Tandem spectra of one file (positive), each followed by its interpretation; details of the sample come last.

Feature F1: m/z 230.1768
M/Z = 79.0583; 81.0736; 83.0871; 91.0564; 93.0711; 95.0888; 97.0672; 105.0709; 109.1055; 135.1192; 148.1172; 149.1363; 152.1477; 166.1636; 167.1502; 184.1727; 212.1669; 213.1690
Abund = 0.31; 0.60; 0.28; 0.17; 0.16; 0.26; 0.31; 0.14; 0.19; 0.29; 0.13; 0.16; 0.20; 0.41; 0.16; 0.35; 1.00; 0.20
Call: Best ion formula, uncertain: C12H24NO3+. Much of the strong signal is not assigned to this ion. tR 2.5 min.

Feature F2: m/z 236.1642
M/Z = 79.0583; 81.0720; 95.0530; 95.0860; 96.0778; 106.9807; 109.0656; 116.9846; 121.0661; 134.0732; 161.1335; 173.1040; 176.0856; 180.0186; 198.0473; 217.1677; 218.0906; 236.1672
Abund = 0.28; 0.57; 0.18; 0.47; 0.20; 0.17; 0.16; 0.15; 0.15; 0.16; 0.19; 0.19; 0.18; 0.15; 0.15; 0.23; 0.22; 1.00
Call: Neutral losses: C2H5NO2 to 161.1335. tR 2.5 min.

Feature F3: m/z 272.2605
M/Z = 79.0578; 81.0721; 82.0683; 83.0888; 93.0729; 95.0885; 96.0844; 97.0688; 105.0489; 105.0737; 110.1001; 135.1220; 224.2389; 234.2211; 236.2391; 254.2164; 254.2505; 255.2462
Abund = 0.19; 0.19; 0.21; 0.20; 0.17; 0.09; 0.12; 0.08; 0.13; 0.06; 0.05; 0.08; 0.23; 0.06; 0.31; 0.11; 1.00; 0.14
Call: Likely formula C16H33NO2 ([M+H]+, ion C16H34NO2+). This scan alone may not settle the call. tR 2.5 min.
Assigned peaks: m/z 254.2505 C16H32NO+ (loss of H2O) | m/z 236.2391 C16H30N+ (loss of 2 H2O) | m/z 224.2389 C15H30N+ (loss of CH4O2)

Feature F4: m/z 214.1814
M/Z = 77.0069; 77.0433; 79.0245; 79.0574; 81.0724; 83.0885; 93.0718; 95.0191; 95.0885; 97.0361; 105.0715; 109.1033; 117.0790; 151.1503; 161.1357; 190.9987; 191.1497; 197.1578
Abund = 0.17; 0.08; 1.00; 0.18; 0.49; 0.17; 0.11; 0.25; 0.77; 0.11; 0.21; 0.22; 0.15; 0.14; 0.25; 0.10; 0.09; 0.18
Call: Likely formula C12H20O2 ([M+NH4]+, ion C12H24NO2+). Much of the strong signal is not assigned to this ion. tR 2.5 min.

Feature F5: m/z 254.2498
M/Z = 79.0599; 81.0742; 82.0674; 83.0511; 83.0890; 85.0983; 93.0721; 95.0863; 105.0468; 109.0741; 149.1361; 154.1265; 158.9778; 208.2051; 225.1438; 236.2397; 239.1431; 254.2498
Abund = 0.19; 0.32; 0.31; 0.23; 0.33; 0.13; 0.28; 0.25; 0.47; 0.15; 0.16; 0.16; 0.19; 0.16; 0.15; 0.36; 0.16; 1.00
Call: Neutral losses: H2O to 236.2397. tR 2.5 min.

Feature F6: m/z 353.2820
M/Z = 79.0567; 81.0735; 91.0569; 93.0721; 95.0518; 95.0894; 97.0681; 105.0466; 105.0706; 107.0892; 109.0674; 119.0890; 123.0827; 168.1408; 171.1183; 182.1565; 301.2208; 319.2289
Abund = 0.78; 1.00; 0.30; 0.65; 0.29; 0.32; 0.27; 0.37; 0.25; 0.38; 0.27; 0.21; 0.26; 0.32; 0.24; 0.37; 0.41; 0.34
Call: No confident match or formula. tR 2.5 min.

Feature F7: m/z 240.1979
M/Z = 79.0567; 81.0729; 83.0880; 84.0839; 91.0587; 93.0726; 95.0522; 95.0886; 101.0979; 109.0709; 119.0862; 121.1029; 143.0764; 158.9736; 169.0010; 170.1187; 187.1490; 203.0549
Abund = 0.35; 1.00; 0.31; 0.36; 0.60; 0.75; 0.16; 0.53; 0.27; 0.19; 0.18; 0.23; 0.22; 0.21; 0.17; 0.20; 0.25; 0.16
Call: Best ion formula, uncertain: C14H26NO2+. This scan alone may not settle the call. Much of the strong signal is not assigned to this ion. tR 2.6 min.

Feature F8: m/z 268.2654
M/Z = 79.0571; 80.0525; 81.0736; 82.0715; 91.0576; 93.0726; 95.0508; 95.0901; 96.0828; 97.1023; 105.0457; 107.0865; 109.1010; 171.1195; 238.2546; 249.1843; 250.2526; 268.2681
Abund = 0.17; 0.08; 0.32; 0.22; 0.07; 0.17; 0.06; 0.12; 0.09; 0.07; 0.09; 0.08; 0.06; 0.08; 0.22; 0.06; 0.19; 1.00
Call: Neutral losses: CH2O to 238.2546. tR 2.6 min.

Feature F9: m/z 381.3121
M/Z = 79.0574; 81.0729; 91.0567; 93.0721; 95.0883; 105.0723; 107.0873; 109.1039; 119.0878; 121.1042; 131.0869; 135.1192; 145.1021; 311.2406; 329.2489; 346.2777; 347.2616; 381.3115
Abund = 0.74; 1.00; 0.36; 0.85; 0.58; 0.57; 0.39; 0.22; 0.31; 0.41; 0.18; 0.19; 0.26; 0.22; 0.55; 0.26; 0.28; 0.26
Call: Best ion formula, uncertain: C22H41N2O3+. Much of the strong signal is not assigned to this ion. tR 2.6 min.

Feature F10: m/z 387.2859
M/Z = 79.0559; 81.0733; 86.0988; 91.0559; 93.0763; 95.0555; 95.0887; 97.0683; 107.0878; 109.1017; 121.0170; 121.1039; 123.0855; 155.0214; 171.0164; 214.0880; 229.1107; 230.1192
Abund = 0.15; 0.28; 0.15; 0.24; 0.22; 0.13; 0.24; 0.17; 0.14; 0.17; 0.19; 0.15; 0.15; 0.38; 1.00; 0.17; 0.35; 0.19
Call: Not annotated. tR 2.6 min.

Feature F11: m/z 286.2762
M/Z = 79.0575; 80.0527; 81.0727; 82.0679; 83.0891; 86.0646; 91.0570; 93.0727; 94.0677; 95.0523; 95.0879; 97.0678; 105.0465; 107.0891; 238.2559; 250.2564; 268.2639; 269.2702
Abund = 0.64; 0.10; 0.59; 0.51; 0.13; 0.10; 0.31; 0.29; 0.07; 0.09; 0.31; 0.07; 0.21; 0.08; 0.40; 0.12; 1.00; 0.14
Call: Best ion formula, uncertain: C17H36NO2+. This scan alone may not settle the call. Much of the strong signal is not assigned to this ion. tR 2.6 min.

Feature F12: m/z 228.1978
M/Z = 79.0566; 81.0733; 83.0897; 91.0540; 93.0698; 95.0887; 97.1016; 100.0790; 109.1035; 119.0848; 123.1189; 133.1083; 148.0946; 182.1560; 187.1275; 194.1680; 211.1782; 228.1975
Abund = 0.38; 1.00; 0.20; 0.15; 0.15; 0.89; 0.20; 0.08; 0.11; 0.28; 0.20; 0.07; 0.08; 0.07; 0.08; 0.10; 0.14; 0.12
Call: Composition C13H26NO2+; not identified further. This scan alone may not settle the call. Much of the strong signal is not assigned to this ion. tR 2.6 min.

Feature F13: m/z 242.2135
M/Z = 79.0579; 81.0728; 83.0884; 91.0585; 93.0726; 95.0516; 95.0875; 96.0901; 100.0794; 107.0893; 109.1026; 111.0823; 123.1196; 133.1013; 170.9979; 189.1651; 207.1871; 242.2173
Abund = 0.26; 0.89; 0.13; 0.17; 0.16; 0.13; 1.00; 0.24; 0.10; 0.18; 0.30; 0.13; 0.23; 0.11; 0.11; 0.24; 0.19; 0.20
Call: Composition C14H28NO2+; not identified further. Much of the strong signal is not assigned to this ion. tR 2.6 min.

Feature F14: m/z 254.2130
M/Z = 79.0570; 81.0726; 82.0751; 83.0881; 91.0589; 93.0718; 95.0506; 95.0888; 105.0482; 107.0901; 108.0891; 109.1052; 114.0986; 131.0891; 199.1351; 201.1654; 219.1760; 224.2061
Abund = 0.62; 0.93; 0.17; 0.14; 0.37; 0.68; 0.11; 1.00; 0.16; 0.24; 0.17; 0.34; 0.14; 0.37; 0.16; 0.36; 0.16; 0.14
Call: Best ion formula, uncertain: C15H28NO2+. Much of the strong signal is not assigned to this ion. tR 2.6 min.

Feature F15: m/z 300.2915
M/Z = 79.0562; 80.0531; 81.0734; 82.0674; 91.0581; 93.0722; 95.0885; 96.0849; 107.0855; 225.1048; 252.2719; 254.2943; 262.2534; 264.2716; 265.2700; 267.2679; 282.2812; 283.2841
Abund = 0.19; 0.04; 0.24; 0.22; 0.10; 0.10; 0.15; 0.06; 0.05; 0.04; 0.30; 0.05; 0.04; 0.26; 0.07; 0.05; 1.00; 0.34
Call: Composition C18H38NO2+; not identified further. This scan alone may not settle the call. tR 2.6 min.

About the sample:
Acquired on: maXis
Sample: run type: pooled QC
Project: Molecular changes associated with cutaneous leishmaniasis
Keywords: Leishmania major, cutaneous leishmaniasis, footpads, cell culture, parasite
Repository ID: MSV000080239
